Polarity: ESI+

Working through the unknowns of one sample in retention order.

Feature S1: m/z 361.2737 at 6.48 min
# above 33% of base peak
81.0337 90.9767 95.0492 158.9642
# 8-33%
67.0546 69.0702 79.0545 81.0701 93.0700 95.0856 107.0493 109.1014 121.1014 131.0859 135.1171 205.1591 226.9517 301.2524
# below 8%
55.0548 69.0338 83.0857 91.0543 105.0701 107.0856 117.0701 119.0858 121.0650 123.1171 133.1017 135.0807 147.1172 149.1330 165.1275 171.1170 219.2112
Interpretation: Composition C23H37O3+; not identified further. Confidence 0.97.
Peak assignments: 55.0548 C4H7+; 67.0546 C5H7+; 69.0338 C4H5O+; 69.0702 C5H9+; 79.0545 C6H7+; 81.0337 C5H5O+; 81.0701 C6H9+; 83.0857 C6H11+; 91.0543 C7H7+; 93.0700 C7H9+; 95.0492 C6H7O+; 95.0856 C7H11+; 105.0701 C8H9+; 107.0493 C7H7O+; 107.0856 C8H11+; 109.1014 C8H13+; 117.0701 C9H9+; 119.0858 C9H11+; 121.0650 C8H9O+; 121.1014 C9H13+; 123.1171 C9H15+; 131.0859 C10H11+; 133.1017 C10H13+; 135.0807 C9H11O+; 135.1171 C10H15+; 147.1172 C11H15+; 149.1330 C11H17+; 165.1275 C11H17O+; 171.1170 C13H15+; 205.1591 C14H21O+; 219.2112 C16H27+; 301.2524 C21H33O+ loss of C2H4O2

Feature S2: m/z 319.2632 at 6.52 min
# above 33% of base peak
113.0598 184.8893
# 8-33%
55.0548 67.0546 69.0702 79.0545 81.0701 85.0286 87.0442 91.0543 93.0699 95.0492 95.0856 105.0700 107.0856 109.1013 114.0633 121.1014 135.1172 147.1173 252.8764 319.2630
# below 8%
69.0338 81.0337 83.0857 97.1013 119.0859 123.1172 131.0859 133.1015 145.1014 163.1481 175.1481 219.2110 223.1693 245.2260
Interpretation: Tentatively the lipid FA 19:4 ethyl ester (C21H34O2, [M+H]+). Confidence 0.50.
Peak assignments: 55.0548 C4H7+; 67.0546 C5H7+; 69.0338 C4H5O+; 69.0702 C5H9+; 79.0545 C6H7+; 81.0337 C5H5O+; 81.0701 C6H9+; 83.0857 C6H11+; 85.0286 C4H5O2+; 87.0442 C4H7O2+; 91.0543 C7H7+; 93.0699 C7H9+; 95.0492 C6H7O+; 95.0856 C7H11+; 97.1013 C7H13+; 105.0700 C8H9+; 107.0856 C8H11+; 109.1013 C8H13+; 113.0598 C6H9O2+; 119.0859 C9H11+; 121.1014 C9H13+; 123.1172 C9H15+; 131.0859 C10H11+; 133.1015 C10H13+; 135.1172 C10H15+; 145.1014 C11H13+; 147.1173 C11H15+; 163.1481 C12H19+; 175.1481 C13H19+; 219.2110 C16H27+; 223.1693 C14H23O2+ loss of C7H12; 245.2260 C18H29+ loss of C3H6O2; 319.2630 precursor

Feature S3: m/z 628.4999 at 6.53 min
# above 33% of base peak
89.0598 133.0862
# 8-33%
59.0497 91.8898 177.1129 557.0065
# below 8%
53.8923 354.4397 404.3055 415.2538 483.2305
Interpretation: [M+NH4]+ of C32H66O10; a weak lead is CCCCCCCCCCCCCCOCCOCCOCCOCCOCCOCCOCCOCCOCCO or something close to it. Likely class: Organooxygen compounds. Confidence 0.64.
Structure candidates for C32H66O10 [M+NH4]+, most likely first: CCCCCCCCCCCCCCOCCOCCOCCOCCOCCOCCOCCOCCOCCO: 64%; none of these: 36%
Peak assignments: 59.0497 C3H7O+; 89.0598 C4H9O2+; 133.0862 C6H13O3+; 177.1129 C8H17O4+; 415.2538 C18H39O10+
